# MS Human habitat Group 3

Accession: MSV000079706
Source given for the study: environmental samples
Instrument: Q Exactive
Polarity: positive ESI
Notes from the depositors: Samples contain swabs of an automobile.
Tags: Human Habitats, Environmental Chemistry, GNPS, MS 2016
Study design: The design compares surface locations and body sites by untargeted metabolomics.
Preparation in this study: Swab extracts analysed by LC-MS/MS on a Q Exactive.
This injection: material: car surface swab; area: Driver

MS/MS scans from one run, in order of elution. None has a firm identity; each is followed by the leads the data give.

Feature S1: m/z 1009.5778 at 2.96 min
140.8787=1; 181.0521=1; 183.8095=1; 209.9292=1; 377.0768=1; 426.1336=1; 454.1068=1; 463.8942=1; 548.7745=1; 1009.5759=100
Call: Best ion formula, uncertain: C44H90NaO23+. Another ion of the same compound would help confirm this.

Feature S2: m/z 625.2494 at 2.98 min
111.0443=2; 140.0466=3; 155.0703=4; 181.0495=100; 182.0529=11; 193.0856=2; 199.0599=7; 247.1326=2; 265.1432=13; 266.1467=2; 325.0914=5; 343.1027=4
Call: Tentatively COc1cc(C(=O)OCC2OC(OC3CC4(C)COC(C)(C3)C4(O)C=CC(C)=CC(=O)O)C(O)C(O)C2O)cc(OC)c1O or a related isomer (C30H40O14, [M+H]+). Class: Tannins.
Possible structures for C30H40O14 [M+H]+ (probability): COc1cc(C(=O)OCC2OC(OC3CC4(C)COC(C)(C3)C4(O)C=CC(C)=CC(=O)O)C(O)C(O)C2O)cc(OC)c1O: 0.64; other: 0.36

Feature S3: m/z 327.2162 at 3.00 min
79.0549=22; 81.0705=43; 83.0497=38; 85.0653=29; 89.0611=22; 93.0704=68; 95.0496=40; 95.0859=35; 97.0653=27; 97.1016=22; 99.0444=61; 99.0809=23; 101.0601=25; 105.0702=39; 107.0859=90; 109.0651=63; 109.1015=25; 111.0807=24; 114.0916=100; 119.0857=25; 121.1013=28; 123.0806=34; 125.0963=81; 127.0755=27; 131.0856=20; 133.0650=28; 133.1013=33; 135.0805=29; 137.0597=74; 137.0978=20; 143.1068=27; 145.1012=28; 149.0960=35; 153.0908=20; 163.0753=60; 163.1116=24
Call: Ion C18H31O5+, likely [M+H]+ of C18H30O5; structure open.

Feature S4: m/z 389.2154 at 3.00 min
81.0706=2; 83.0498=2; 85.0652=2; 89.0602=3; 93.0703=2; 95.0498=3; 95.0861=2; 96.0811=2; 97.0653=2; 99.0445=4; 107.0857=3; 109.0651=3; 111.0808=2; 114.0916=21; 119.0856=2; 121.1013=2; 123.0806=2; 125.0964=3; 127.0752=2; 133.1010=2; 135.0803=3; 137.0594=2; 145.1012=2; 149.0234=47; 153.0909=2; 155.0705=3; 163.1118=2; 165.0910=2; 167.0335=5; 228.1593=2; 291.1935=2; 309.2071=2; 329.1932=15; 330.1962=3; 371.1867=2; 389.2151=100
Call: Low-mass fragments fit 114.0916 C6H12NO+, 109.0651 C7H9O+, 99.0445 C5H7O2+.

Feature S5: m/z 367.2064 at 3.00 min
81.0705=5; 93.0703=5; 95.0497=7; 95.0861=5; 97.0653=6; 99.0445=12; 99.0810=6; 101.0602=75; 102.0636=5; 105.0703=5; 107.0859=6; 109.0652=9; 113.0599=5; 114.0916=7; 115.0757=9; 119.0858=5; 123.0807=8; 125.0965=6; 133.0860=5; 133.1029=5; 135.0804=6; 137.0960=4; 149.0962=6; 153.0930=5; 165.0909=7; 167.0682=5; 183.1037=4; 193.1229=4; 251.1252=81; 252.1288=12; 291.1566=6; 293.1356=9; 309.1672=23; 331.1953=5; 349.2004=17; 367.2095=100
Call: Best ion formula, uncertain: C18H32NaO6+.

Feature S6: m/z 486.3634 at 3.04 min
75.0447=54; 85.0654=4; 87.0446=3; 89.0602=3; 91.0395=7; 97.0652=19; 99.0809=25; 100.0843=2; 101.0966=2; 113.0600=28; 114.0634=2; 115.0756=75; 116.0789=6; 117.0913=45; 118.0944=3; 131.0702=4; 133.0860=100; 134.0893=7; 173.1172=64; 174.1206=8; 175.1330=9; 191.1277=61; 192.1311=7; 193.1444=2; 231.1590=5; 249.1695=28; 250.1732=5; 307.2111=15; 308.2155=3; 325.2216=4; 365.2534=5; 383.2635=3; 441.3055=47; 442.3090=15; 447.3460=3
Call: Best ion formula, uncertain: C23H52NO9+.

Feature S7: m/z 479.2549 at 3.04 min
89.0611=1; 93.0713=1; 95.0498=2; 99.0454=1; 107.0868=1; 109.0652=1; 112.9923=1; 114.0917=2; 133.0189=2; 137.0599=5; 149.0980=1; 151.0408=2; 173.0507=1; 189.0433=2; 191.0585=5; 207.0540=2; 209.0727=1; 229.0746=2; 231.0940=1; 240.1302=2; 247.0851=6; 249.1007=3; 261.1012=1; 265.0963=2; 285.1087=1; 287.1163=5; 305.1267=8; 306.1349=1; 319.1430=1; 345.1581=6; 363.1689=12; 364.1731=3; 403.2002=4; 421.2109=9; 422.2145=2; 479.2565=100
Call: Low-mass fragments fit 114.0917 C6H12NO+, 109.0652 C7H9O+, 95.0498 C6H7O+.

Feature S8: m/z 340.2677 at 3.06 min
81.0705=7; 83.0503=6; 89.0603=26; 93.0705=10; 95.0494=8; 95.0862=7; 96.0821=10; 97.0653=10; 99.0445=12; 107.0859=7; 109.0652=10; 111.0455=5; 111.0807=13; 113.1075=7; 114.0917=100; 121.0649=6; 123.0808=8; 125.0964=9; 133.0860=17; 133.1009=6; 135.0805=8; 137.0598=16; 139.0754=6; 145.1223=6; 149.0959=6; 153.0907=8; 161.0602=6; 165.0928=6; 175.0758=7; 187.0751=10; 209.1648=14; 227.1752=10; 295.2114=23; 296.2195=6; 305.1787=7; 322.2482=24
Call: Best ion formula, uncertain: C16H38NO6+. A better scan would help confirm this.

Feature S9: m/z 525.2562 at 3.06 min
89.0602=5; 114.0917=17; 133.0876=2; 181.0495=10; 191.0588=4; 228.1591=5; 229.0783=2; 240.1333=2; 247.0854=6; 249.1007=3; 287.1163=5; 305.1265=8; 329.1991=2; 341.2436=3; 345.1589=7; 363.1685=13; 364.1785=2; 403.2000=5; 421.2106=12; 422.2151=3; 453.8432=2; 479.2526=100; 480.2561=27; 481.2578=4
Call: Precursor loses CH2O2 to 479.2526. Low-mass fragments fit 114.0917 C6H12NO+.

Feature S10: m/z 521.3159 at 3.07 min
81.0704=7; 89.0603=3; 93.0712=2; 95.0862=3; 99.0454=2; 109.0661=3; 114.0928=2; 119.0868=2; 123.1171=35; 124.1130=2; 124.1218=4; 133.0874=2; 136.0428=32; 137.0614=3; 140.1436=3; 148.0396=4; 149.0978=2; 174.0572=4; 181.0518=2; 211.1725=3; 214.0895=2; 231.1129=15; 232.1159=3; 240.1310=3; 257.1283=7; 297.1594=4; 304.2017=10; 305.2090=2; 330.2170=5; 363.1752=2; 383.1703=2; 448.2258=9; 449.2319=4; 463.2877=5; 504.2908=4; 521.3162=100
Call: Tentative formulas, best first: C27H45N4O4S+, score 0.55. The first would be C27H44N4O4S as [M+H]+. Precursor loses NH3 to 504.2908. Low-mass fragments fit 123.1171 C9H15+, 89.0603 C4H9O2+, 81.0704 C6H9+.

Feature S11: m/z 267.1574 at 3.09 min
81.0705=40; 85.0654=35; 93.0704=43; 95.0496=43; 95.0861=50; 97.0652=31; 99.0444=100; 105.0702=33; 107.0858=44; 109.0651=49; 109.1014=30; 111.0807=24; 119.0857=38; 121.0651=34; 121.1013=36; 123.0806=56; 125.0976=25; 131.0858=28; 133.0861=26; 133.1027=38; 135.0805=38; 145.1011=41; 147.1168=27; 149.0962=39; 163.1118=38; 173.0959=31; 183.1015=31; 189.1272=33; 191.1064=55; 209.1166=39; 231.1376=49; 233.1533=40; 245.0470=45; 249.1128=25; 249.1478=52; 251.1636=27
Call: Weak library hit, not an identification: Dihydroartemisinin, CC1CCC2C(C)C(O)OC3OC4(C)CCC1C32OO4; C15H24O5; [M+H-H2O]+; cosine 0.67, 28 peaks. Precursor loses H2O to 249.1478, 2 H2O to 231.1376. Low-mass fragments fit 123.0806 C8H11O+, 99.0444 C5H7O2+, 95.0861 C7H11+.

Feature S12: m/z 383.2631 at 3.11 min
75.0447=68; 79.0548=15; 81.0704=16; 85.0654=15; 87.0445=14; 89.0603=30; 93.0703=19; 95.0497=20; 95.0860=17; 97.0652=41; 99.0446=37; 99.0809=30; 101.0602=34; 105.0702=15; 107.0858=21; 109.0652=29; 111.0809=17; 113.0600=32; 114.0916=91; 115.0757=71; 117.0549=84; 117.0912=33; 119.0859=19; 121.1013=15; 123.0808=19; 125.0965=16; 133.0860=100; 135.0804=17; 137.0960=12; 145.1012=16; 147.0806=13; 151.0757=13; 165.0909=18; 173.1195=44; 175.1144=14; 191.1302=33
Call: Low-mass fragments fit 117.0549 C5H9O3+, 115.0757 C6H11O2+, 114.0916 C6H12NO+.

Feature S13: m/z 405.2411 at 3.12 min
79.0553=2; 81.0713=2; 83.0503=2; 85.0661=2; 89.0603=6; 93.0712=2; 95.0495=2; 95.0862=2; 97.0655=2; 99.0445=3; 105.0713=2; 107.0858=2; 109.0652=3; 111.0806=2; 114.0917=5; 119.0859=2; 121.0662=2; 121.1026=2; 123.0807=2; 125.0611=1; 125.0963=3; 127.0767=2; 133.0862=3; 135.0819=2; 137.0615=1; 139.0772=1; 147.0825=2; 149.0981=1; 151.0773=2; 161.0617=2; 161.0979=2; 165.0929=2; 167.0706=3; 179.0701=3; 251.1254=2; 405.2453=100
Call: Low-mass fragments fit 114.0917 C6H12NO+, 99.0445 C5H7O2+, 89.0603 C4H9O2+.

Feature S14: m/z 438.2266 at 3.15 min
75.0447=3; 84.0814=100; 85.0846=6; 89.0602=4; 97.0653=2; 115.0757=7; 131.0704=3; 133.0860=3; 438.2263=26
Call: Tentative formulas, best first: C26H32NO5+, score 0.74. The first would be C26H31NO5 as [M+H]+. Low-mass fragments fit 115.0757 C6H11O2+, 84.0814 C5H10N+.

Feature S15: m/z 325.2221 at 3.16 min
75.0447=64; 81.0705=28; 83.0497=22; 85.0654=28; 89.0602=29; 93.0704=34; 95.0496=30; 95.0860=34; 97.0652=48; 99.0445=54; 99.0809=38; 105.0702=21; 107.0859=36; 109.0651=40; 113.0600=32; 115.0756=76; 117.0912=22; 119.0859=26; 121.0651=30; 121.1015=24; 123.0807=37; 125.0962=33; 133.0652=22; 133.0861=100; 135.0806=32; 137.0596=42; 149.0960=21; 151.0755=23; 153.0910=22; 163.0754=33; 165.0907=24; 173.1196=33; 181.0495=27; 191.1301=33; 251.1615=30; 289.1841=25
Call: Tentative formulas, best first: C15H33O7+, score 0.47. Low-mass fragments fit 115.0756 C6H11O2+, 99.0445 C5H7O2+, 75.0447 C3H7O2+.
